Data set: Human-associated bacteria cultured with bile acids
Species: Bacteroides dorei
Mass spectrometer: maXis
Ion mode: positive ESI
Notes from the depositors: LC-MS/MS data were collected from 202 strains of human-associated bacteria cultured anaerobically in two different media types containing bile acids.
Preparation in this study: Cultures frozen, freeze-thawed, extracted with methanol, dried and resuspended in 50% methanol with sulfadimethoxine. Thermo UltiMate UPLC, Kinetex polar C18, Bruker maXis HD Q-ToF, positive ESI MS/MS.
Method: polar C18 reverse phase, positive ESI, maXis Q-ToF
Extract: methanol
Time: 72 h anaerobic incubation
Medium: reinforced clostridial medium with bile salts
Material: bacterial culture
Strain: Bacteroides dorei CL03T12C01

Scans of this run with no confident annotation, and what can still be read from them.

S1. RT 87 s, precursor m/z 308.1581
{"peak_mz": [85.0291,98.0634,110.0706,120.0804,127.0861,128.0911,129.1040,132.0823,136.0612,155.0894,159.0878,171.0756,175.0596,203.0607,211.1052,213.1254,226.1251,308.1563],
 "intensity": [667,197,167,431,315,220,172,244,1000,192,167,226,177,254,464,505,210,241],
 "ann": ["C4H5O2+","","C5H8N3+","C8H10N+","C6H11N2O+","","","","C4H10NO4+","","","C7H11N2O3+","","","C8H16N2NaO3+ loss of C5H7NO","C13H15N3+•","","C13H23N3NaO4+ precursor"]}
Identity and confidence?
C13H23N3NaO4+; most likely C13H23N3O4 as [M+Na]+. No structure assigned. This ion alone may not settle the call. (p = 0.87)

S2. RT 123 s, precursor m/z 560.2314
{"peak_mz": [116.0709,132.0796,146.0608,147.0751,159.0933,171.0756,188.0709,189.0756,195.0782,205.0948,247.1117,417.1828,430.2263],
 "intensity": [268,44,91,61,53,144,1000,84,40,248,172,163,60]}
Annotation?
Small ions: 171.0756 C7H11N2O3+, 116.0709 C5H10NO2+.

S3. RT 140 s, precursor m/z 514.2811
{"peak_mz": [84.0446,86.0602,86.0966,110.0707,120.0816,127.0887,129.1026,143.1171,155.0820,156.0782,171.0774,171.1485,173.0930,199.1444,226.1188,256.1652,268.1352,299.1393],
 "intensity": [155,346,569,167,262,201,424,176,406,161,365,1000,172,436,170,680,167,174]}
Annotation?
Small ions: 129.1026 C6H13N2O+, 120.0816 C8H10N+, 110.0707 C5H8N3+, 86.0966 C5H12N+, 86.0602 C4H8NO+, 84.0446 C4H6NO+.

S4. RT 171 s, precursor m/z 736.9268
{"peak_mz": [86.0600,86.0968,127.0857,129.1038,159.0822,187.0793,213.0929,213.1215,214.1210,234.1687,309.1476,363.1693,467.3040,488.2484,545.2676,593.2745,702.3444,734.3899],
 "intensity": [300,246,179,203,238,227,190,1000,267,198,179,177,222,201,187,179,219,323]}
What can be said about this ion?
Small ions: 86.0968 C5H12N+, 86.0600 C4H8NO+.
